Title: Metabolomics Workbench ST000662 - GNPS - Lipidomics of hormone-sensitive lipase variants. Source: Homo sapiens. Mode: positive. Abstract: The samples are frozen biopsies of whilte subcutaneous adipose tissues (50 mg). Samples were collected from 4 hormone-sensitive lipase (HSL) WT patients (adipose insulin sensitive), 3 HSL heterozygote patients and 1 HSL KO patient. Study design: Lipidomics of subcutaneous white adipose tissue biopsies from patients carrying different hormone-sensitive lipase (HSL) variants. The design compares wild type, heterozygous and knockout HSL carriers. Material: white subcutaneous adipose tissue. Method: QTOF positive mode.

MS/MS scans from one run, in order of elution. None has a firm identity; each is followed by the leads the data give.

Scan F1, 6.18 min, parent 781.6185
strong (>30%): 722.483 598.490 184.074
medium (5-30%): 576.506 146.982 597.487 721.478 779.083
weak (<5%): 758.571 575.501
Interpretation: The ion is C45H86N2O6P+.

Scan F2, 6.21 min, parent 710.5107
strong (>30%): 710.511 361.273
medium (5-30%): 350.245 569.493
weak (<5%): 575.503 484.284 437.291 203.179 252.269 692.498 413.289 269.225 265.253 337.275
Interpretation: Tentative composition C40H73NO7P+.
Peak assignments: 203.179 C15H23+; 252.269 C17H34N+; 350.245 C17H37NO4P+; 361.273 C23H37O3+; 484.284 C25H43NO6P+; 569.493 C38H65O3+; 575.503 C37H67O4+; 692.498 C40H71NO6P+ (loss of H2O); 710.511 precursor

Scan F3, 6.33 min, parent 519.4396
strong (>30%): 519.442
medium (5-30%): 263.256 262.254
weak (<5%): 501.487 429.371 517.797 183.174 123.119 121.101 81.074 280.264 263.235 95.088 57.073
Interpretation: Small ions: 121.101 C9H13+. Formula: undetermined. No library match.

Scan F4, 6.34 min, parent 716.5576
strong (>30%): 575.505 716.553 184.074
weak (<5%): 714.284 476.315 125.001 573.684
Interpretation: Ranked ion formulas (unconfirmed): C40H79NO7P+ (87% of fragment height). Top candidate: [M+H]+ of C40H78NO7P. If C40H79NO7P+: assigned ions: 575.505 C37H67O4+, 184.074 C5H15NO4P+. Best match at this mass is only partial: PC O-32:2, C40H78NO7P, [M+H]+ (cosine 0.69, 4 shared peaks).

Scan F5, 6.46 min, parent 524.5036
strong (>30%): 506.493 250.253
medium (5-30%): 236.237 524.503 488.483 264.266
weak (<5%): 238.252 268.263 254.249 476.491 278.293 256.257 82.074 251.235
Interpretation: A weak lead: Cer 33:1;O2, C33H65NO3, [M+H]+. Confidence 0.52.
Peak assignments: 236.237 C16H30N+; 238.252 C16H32N+; 250.253 C17H32N+; 268.263 C17H34NO+; 488.483 C33H62NO+ (loss of 2 H2O); 506.493 C33H64NO2+ (loss of H2O); 524.503 precursor

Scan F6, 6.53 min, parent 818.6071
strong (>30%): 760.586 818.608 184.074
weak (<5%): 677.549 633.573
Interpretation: Tentative composition C48H85NO7P+. A better scan would help confirm this.

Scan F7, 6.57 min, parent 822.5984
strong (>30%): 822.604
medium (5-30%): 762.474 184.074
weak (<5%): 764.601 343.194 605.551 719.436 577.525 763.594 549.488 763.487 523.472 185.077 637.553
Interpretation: The ion is C47H85NO8P+.

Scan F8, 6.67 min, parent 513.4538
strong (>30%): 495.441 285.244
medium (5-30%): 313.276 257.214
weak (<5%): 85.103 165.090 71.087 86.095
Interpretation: Tentative composition C31H61O5+.
Peak assignments: 285.244 C17H33O3+; 313.276 C19H37O3+; 495.441 C31H59O4+ (loss of H2O)

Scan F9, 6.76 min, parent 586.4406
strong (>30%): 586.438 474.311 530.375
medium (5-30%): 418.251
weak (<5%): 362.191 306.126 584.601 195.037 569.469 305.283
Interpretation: Ion C36H61NO3P+, likely [M+H]+ of C36H60NO3P; structure open. Likely class: Benzene and substituted derivatives. A better scan would help confirm this. Confidence 0.77.
Peak assignments: 306.126 C16H21NO3P+; 418.251 C24H37NO3P+; 474.311 C28H45NO3P+; 530.375 C32H53NO3P+ (loss of C4H8); 586.438 precursor
Ranked candidates for C36H60NO3P [M+H]+: CCCCN(CCCC)P(=O)(Oc1ccc(C(C)(C)C)cc1C(C)(C)C)Oc1ccc(C(C)(C)C)cc1C(C)(C)C (in silico): 9%; CC(C)(C)c1cc(C(C)(C)C)c(OP(N)(=O)Oc2c(C(C)(C)C)cc(C(C)(C)C)cc2C(C)(C)C)c(C(C)(C)C)c1 (in silico): 3%; other: 88%

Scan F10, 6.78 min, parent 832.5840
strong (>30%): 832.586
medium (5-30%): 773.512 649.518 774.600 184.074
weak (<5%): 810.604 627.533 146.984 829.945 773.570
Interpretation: Ion C46H84NNaO8P+, likely [M+Na]+ of C46H84NO8P; structure open. Likely class: Glycerophospholipids. A better scan would help confirm this. Confidence 0.74.
Peak assignments: 146.984 C4H4O4P+; 773.512 C43H75NaO8P+ (loss of C3H9N); 832.586 precursor

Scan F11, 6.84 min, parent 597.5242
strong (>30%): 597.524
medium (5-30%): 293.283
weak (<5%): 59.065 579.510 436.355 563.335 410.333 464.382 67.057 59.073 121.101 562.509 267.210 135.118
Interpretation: Tentative composition C40H69O3+. Confidence 0.56.
Peak assignments: 121.101 C9H13+; 135.118 C10H15+; 267.210 C20H27+; 293.283 C20H37O+; 562.509 C40H66O+•; 597.524 precursor

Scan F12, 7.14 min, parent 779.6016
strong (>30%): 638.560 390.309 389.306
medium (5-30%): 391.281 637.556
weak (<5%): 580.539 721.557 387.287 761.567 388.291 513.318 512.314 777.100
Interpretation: Tentative composition C43H85N2NaO6P+. The call may need more than this one scan. Confidence 0.51.
Peak assignments: 638.560 C37H78NNaO3P+

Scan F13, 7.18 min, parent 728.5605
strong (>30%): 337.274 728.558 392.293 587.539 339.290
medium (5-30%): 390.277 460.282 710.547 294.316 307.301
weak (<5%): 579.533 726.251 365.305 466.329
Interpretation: A weak lead: PE O-36:3, C41H78NO7P, [M+H]+. Confidence 0.52.
Peak assignments: 294.316 C20H40N+; 307.301 C21H39O+; 337.274 C21H37O3+; 339.290 C21H39O3+; 460.282 C23H43NO6P+; 587.539 C39H71O3+; 710.547 C41H77NO6P+ (loss of H2O); 728.558 precursor

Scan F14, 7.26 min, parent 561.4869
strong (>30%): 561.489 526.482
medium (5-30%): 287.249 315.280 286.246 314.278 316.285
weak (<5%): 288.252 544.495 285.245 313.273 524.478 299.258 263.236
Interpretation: Tentative composition C36H65O4+.

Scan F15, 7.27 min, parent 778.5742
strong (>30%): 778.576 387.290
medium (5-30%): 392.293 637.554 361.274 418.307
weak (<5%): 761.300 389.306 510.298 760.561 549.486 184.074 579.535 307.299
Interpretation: A weak lead: PE O-40:6, C45H80NO7P, [M+H]+. Confidence 0.55.
Peak assignments: 361.274 C23H37O3+; 387.290 C25H39O3+; 389.306 C25H41O3+; 418.307 C22H45NO4P+; 510.298 C27H45NO6P+; 549.486 C35H65O4+; 760.561 C45H79NO6P+ (loss of H2O); 778.576 precursor

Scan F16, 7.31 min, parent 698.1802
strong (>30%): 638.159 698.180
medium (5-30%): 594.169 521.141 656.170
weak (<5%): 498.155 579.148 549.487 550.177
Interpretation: Mass differences fit C2H2O to 656.170, C2H4O2 to 638.159. Formula: undetermined. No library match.

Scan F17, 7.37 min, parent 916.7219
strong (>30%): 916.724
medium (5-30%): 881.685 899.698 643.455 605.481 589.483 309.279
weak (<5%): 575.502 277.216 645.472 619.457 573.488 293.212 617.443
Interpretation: Tentative composition C55H98NO9+.
Peak assignments: 277.216 C18H29O2+; 293.212 C18H29O3+; 309.279 C20H37O2+; 573.488 C37H65O4+; 575.502 C37H67O4+; 589.483 C37H65O5+; 605.481 C37H65O6+; 617.443 C37H61O7+; 619.457 C37H63O7+; 643.455 C39H63O7+; 645.472 C39H65O7+; 881.685 C55H93O8+ (loss of H2O + NH3); 899.698 C55H95O9+ (loss of NH3); 916.724 precursor

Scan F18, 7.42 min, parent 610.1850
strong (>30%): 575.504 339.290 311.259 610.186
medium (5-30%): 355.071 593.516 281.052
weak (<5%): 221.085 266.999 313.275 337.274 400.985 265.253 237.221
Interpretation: Likely siloxane background ion. Confidence 0.95.

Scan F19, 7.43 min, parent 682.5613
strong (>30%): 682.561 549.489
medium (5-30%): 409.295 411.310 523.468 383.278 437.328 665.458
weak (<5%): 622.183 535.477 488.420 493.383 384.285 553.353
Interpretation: Tentative composition C40H76NO7+. Confidence 0.65.
Peak assignments: 383.278 C22H39O5+; 409.295 C24H41O5+; 411.310 C24H43O5+; 437.328 C26H45O5+; 549.489 C35H65O4+; 682.561 precursor

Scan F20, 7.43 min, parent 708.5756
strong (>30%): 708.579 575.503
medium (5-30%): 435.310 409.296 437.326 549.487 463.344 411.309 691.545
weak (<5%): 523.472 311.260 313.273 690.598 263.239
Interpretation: Ion C42H78NO7+, likely [M+NH4]+ of C42H74O7; structure open. Likely class: Glycerolipids. Confidence 0.94.
Peak assignments: 409.296 C24H41O5+; 411.309 C24H43O5+; 435.310 C26H43O5+; 437.326 C26H45O5+; 463.344 C28H47O5+; 549.487 C35H65O4+; 575.503 C37H67O4+; 708.579 precursor

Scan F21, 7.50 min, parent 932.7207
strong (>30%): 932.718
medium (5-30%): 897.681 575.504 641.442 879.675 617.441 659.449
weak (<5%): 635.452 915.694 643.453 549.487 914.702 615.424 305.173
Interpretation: Mass differences fit NH3 to 915.694, H2O + NH3 to 897.681. Formula: undetermined. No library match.

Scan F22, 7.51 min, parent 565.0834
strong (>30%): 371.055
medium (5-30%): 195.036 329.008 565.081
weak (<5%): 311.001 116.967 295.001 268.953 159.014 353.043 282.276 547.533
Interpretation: Ranked ion formulas (unconfirmed): C16H27N2O16P2+ (88% of fragment height); C27H22N2O8PS+ (93% of fragment height). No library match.

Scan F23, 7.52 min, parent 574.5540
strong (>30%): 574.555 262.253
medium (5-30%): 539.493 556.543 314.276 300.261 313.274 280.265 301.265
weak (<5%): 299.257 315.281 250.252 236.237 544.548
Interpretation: Tentative composition C38H72NO2+.

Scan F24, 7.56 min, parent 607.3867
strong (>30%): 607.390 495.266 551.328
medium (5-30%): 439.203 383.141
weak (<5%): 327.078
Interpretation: Ion C38H56O4P+, likely [M+H]+ of C38H55O4P; structure open. Confidence 0.86.
Peak assignments: 327.078 C18H16O4P+; 383.141 C22H24O4P+; 439.203 C26H32O4P+; 495.266 C30H40O4P+; 551.328 C34H48O4P+ (loss of C4H8); 607.390 precursor
Ranked candidates for C38H55O4P [M+H]+: CC(C)(C)c1ccc(OP(=O)(Oc2ccc(C(C)(C)C)cc2C(C)(C)C)Oc2ccc(C(C)(C)C)cc2C(C)(C)C)cc1 (in silico): 16%; (2-tert-butylphenyl) bis(2,4-ditert-butylphenyl) phosphate, CC(C)(C)c1ccc(OP(=O)(Oc2ccccc2C(C)(C)C)Oc2ccc(C(C)(C)C)cc2C(C)(C)C)c(C(C)(C)C)c1: 4%; other: 80%

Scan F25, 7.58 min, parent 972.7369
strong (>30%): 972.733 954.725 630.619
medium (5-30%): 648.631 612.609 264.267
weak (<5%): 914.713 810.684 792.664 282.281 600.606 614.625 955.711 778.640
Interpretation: A weak lead: Hex2Cer 42:2;O2, C54H101NO13, [M+H]+. Confidence 0.57.
Peak assignments: 264.267 C18H34N+; 612.609 C42H78NO+; 630.619 C42H80NO2+; 648.631 C42H82NO3+; 954.725 C54H100NO12+ (loss of H2O); 972.733 precursor

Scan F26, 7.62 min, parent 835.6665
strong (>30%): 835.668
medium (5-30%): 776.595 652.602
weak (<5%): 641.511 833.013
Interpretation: Likely the lipid SM 42:2;O2 (C47H93N2O6P, [M+Na]+). Confidence 0.82.
Peak assignments: 776.595 C44H84NNaO6P+ (loss of C3H9N); 835.668 precursor

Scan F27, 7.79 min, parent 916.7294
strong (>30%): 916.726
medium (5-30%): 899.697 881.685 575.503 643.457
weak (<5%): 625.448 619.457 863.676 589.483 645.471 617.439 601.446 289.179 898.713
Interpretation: Tentative composition C55H98NO9+.
Peak assignments: 289.179 C18H25O3+; 575.503 C37H67O4+; 589.483 C37H65O5+; 601.446 C37H61O6+; 617.439 C37H61O7+; 619.457 C37H63O7+; 643.457 C39H63O7+; 645.471 C39H65O7+; 863.676 C55H91O7+ (loss of 2 H2O + NH3); 881.685 C55H93O8+ (loss of H2O + NH3); 898.713 C55H96NO8+ (loss of H2O); 899.697 C55H95O9+ (loss of NH3); 916.726 precursor

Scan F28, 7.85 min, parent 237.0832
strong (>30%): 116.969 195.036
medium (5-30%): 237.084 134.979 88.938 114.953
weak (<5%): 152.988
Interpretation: Likely calcium adduct ion: CaC8H21O3S+. Confidence 0.93.

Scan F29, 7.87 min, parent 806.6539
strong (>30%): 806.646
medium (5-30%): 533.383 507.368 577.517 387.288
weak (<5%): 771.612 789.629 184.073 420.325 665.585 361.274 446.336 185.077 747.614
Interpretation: Likely the lipid HexCer 40:1;O2 (C46H89NO8, [M+Na]+). Another ion of the same compound would help confirm this. Confidence 0.80.
Peak assignments: 507.368 C28H52NaO6+; 533.383 C30H54NaO6+; 806.646 precursor
